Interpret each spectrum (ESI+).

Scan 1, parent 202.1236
vs [above 50% of base peak] | 202.1232 [precursor]
s [15-50%] | 174.0919 [C11H12NO+]
w [below 4%] | 102.0921 145.0888 173.0839 175.0953
ID: Tentatively 6-ethoxy-2,4-dimethylquinoline, CCOc1ccc2nc(C)cc(C)c2c1 (C13H15NO, [M+H]+). Likely class: Quinolines and derivatives. Estimated probability 0.67. Elutes at 374 s.
Structure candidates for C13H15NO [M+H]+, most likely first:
- 6-ethoxy-2,4-dimethylquinoline, CCOc1ccc2nc(C)cc(C)c2c1 (0.67)
- other (0.33)

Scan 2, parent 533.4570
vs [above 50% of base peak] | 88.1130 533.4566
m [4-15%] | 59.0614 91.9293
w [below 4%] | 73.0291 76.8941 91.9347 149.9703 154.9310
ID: Composition C32H62NaO4+; not identified further. Another ion of the same compound would help confirm this. Elutes at 388 s.

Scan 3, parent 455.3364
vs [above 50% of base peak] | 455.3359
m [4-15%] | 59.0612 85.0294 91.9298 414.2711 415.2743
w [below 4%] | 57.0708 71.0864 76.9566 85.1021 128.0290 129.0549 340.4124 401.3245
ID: Composition C24H48NaO6+; not identified further. Another ion of the same compound would help confirm this. Elutes at 373 s.

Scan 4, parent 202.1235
vs [above 50% of base peak] | 202.1233 [precursor]
s [15-50%] | 174.0919 [C11H12NO+]
w [below 4%] | 102.0921 145.0889 173.0844 175.0954
ID: Tentatively 6-ethoxy-2,4-dimethylquinoline, CCOc1ccc2nc(C)cc(C)c2c1 (C13H15NO, [M+H]+). Likely class: Quinolines and derivatives. Estimated probability 0.67. Elutes at 392 s.
Structure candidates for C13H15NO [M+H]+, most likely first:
- 6-ethoxy-2,4-dimethylquinoline, CCOc1ccc2nc(C)cc(C)c2c1 (0.67)
- other (0.33)

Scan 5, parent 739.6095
vs [above 50% of base peak] | 381.2989 [C21H42NaO4+]
m [4-15%] | 59.0613 102.1285 184.0745 382.3027 654.8207
w [below 4%] | 81.0797 88.1128 570.7227
ID: Ion formula probably C42H84NaO8+. This scan alone may not settle the call. Estimated probability 0.86. Elutes at 387 s.

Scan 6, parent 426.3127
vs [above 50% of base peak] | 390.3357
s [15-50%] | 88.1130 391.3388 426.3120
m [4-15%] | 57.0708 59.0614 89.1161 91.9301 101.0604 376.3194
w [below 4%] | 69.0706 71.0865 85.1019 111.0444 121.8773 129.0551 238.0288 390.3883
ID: Neutral losses: HCl to 390.3357. Fragments with one fitting formula: 88.1130 C5H14N+, 59.0614 C2H7N2+. Elutes at 377 s.

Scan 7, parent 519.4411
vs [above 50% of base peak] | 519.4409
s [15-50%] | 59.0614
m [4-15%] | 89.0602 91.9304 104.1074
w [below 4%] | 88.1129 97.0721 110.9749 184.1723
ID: Composition C31H60NaO4+; not identified further. Another ion of the same compound would help confirm this. Elutes at 379 s.

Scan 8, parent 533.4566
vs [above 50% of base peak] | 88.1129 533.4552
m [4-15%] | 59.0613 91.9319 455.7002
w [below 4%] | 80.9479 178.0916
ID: Composition C32H62NaO4+; not identified further. Another ion of the same compound would help confirm this. Elutes at 370 s.

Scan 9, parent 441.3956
vs [above 50% of base peak] | 59.0614
s [15-50%] | 57.0709 [C4H9+] 71.0865 [C5H11+] 85.1019 [C6H13+] 91.9297 101.0606 [C5H9O2+] 111.0447 [C6H7O2+] 129.0554 [C6H9O3+] 147.0656 [C6H11O4+]
m [4-15%] | 88.1129 133.0655 [C9H9O+] 311.2583 [C19H35O3+]
w [below 4%] | 51.9436 87.0451 144.9155 241.1799 299.0311 432.1904
ID: C27H53O4+; most likely C27H52O4 as [M+H]+. No structure assigned. Likely class: Fatty Acyls. Estimated probability 0.90. Elutes at 375 s.
Structure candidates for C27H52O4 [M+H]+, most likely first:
- CCCCCCCCCCCCCOC(=O)CCCCC(=O)OCCCCCCCC (in silico) (0.14)
- other (0.86)

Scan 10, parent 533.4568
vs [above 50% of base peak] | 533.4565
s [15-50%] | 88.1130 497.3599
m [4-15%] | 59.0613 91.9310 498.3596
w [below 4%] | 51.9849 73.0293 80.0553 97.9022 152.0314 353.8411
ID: Composition C32H62NaO4+; not identified further. Another ion of the same compound would help confirm this. Elutes at 379 s.

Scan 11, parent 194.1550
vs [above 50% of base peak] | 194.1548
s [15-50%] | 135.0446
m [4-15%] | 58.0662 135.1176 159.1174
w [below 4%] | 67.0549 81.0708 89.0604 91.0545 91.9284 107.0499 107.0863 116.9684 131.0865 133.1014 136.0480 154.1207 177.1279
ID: C12H20NO+; most likely C12H19NO as [M+H]+. No structure assigned. Elutes at 392 s.

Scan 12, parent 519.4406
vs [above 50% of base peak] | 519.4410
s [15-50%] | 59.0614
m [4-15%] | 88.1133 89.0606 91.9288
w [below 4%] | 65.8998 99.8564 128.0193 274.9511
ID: Composition C31H60NaO4+; not identified further. Another ion of the same compound would help confirm this. Elutes at 370 s.

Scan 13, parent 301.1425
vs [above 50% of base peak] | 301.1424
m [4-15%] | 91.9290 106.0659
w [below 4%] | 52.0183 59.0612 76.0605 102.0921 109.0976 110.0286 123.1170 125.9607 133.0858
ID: Fragments with one fitting formula: 106.0659 C7H8N+, 59.0612 C2H7N2+, 52.0183 C3H2N+. Elutes at 380 s.

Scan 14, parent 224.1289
vs [above 50% of base peak] | 93.0706 [C7H9+] 102.1285 165.0553 [C9H9O3+] 224.1287 [precursor]
s [15-50%] | 79.0551 [C6H7+] 121.0654 [C8H9O+]
m [4-15%] | 58.0659 [C3H8N+] 60.0816 [C3H10N+] 88.1130 [C5H14N+] 91.0548 [C7H7+] 119.0196 142.0352 149.0238 183.0919
w [below 4%] | 54.9357 119.0492 138.0014 138.9845 140.0304 141.0144 150.0268 156.0117 160.0466 166.0662 182.0414 197.0381
ID: Composition C12H18NO3+; not identified further. Estimated probability 1.00. Elutes at 375 s.

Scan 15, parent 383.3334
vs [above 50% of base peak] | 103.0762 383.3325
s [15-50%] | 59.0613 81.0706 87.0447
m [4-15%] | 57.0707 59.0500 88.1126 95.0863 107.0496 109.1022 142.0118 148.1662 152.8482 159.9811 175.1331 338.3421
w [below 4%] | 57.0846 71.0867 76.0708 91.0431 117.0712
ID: Composition C27H43O+; not identified further. This scan alone may not settle the call. Elutes at 379 s.

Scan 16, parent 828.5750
vs [above 50% of base peak] | 86.0974 [C5H12N+] 645.5087 828.5764 [precursor]
s [15-50%] | 91.9330 146.9823 [C2H5NaO4P+] 184.0742 646.5129 769.4943
m [4-15%] | 59.0614 71.0737 71.0864 [C5H11+] 88.1129 [C5H14N+] 125.0007 770.5098
w [below 4%] | 92.0650 95.0863 172.9916 291.3262 443.2210
ID: Tentatively the lipid PC 35:1;O2 (C43H84NO10P, [M+Na]+). Estimated probability 0.58. Elutes at 393 s.

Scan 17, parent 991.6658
vs [above 50% of base peak] | 184.0739 [C5H15NO4P+]
s [15-50%] | 86.0972 [C5H12N+] 91.9301 125.0004
m [4-15%] | 185.0765 189.9957 246.1268 [C11H21NO3P+] 297.9294 749.0851
ID: Likely the lipid LPC 16:0 or its isomer PC O-16:0 (C24H50NO7P, [2M+H]+). Another ion of the same compound would help confirm this. Estimated probability 0.73. Elutes at 387 s.

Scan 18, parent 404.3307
vs [above 50% of base peak] | 69.0708 [C5H9+] 83.0865 [C6H11+] 319.3015 336.3269 [C22H42NO+] 368.3542 [C23H46NO2+]
s [15-50%] | 55.0552 [C4H7+] 57.0708 [C4H9+] 67.0552 [C5H7+] 71.0864 [C5H11+] 81.0708 [C6H9+] 93.0706 [C7H9+] 95.0863 [C7H11+] 97.1018 [C7H13+] 107.0861 [C8H11+] 109.1019 [C8H13+] 121.1017 [C9H13+] 123.1172 [C9H15+] 129.0191 157.0141 301.2897 337.3301 369.3575
m [4-15%] | 59.0612 111.0811 [C7H11O+] 114.0921 [C6H12NO+] 119.0860 [C9H11+] 133.1014 [C10H13+] 135.1176 [C10H15+]
ID: Ion formula probably C23H47ClNO2+. Estimated probability 0.52. Elutes at 377 s.

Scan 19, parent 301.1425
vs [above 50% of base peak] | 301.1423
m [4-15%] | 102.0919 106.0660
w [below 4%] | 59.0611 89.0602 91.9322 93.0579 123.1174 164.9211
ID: Fragments with one fitting formula: 106.0660 C7H8N+, 89.0602 C4H9O2+, 59.0611 C2H7N2+. Elutes at 389 s.

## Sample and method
Source: Homo sapiens
Mass spectrometer: Q-Exactive
Preparation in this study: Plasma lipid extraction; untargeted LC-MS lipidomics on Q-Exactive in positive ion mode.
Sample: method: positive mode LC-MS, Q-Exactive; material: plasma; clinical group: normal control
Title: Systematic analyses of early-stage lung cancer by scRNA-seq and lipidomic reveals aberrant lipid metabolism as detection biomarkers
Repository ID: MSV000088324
